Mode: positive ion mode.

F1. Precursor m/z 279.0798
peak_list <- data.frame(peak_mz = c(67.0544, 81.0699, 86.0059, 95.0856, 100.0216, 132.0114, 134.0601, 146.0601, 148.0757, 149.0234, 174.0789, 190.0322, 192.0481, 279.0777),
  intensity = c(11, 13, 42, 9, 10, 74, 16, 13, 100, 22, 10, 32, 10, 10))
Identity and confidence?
Likely O=C(O)C1CSC(Cc2c[nH]c3ccc(O)cc23)N1 (C13H14N2O3S, [M+H]+). tR 2.0 min.
Candidates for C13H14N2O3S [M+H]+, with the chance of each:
0.72 O=C(O)C1CSC(Cc2c[nH]c3ccc(O)cc23)N1
0.28 other
Annotated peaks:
279.0777: precursor
192.0481: C10H10NOS+ (C3H5NO2 lost)
190.0322: C10H8NOS+ (C3H7NO2 lost)
149.0234: C8H5O3+
148.0757: C9H10NO+ (piece *Cc1c[nH]c2ccc(O)cc12)
146.0601: C9H8NO+ (piece *Cc1c[nH]c2ccc(O)cc12)
134.0601: C8H8NO+ (piece *c1c[nH]c2ccc(O)cc12)
132.0114: C4H6NO2S+ (piece *C1NC(C(=O)O)CS1)
100.0216: C4H6NS+
95.0856: C7H11+
86.0059: C3H4NS+
81.0699: C6H9+
67.0544: C5H7+

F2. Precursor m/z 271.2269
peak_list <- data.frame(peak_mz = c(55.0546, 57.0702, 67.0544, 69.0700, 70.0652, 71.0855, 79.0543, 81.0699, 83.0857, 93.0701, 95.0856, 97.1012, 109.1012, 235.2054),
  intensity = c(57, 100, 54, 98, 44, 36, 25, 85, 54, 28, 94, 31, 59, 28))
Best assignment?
Neutral losses: 2 H2O to 235.2054. Fragments with one fitting formula: 109.1012 C8H13+, 97.1012 C7H13+, 95.0856 C7H11+, 83.0857 C6H11+, 81.0699 C6H9+, 71.0855 C5H11+, 70.0652 C4H8N+, 69.0700 C5H9+, 67.0544 C5H7+, 57.0702 C4H9+, 55.0546 C4H7+. Commonly read as 70.0652 (proline immonium), though other structures fit. Formula: undetermined. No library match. tR 2.0 min.

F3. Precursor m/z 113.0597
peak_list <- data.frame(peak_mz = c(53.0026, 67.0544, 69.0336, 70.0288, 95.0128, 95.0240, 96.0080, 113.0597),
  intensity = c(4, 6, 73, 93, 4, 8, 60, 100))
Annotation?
C6H9O2+; most likely C6H8O2 as [M+H]+. No structure assigned. tR 2.0 min.

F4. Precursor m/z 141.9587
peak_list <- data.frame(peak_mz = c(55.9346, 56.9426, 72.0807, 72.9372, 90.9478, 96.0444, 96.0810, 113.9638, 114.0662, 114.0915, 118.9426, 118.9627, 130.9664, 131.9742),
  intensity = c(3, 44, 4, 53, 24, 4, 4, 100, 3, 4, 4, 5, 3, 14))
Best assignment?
Reads as inorganic or metal-containing ion. tR 2.0 min.

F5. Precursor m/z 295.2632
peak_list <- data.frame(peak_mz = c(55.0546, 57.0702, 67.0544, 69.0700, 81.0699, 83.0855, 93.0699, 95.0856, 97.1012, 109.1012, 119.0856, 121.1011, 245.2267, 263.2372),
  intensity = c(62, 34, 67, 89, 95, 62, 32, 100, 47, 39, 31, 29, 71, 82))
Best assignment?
A weak lead: FA 18:1;O methyl ester, C19H36O3, [M+H-H2O]+. tR 2.0 min.
Annotated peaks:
263.2372: C18H31O+ (CH4O lost)
245.2267: C18H29+ (CH6O2 lost)
121.1011: C9H13+
119.0856: C9H11+
109.1012: C8H13+
97.1012: C7H13+
95.0856: C7H11+
93.0699: C7H9+
83.0855: C6H11+
81.0699: C6H9+
69.0700: C5H9+
67.0544: C5H7+
57.0702: C4H9+
55.0546: C4H7+

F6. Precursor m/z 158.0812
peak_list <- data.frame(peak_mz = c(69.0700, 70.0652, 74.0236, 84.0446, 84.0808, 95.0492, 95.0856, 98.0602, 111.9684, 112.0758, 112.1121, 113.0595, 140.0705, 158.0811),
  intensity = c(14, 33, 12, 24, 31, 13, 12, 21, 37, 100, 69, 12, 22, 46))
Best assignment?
C7H12NO3+; most likely C7H11NO3 as [M+H]+. No structure assigned. tR 2.0 min.
Annotated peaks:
158.0811: precursor
140.0705: C7H10NO2+ (H2O lost)
113.0595: C6H9O2+ (CH3NO lost)
112.0758: C6H10NO+ (CH2O2 lost)
98.0602: C5H8NO+ (C2H4O2 lost)
95.0492: C6H7O+ (CH5NO2 lost)
84.0808: C5H10N+ (C2H2O3 lost)
84.0446: C4H6NO+ (C3H6O2 lost)
74.0236: C2H4NO2+ (C5H8O lost)
70.0652: C4H8N+ (C3H4O3 lost)
69.0700: C5H9+ (C2H3NO3 lost)

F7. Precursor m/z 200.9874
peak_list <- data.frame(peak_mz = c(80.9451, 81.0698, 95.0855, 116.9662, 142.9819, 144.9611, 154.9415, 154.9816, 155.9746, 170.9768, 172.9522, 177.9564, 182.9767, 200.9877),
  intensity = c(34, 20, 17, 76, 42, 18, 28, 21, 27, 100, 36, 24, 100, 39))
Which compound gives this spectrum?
Reads as inorganic or metal-containing ion. tR 2.0 min.

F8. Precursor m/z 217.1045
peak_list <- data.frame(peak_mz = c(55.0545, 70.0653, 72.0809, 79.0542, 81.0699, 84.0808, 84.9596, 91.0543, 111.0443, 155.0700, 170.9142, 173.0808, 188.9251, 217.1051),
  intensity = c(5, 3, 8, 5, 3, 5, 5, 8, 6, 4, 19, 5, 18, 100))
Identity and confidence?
Fragments with one fitting formula: 91.0543 C7H7+, 84.0808 C5H10N+, 81.0699 C6H9+, 79.0542 C6H7+, 72.0809 C4H10N+, 70.0653 C4H8N+, 55.0545 C4H7+. Commonly read as 91.0543 (benzyl or tropylium), 84.0808 (lysine or pipecolate immonium), 70.0653 (proline immonium), though other structures fit. Formula: undetermined. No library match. tR 2.0 min.

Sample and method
Source: Mus musculus
MS platform: Q Exactive
Study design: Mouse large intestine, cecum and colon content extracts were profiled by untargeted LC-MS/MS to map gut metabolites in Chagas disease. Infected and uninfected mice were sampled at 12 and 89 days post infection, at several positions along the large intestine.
Setting: 5 cm from anus
Time: 89 days post infection
Treatment: Trypanosoma cruzi infection
Health: Chagas disease
Method: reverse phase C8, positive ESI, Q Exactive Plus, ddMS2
Material: large intestine tissue
Project: Mice GIMap Large-Intestine Positive
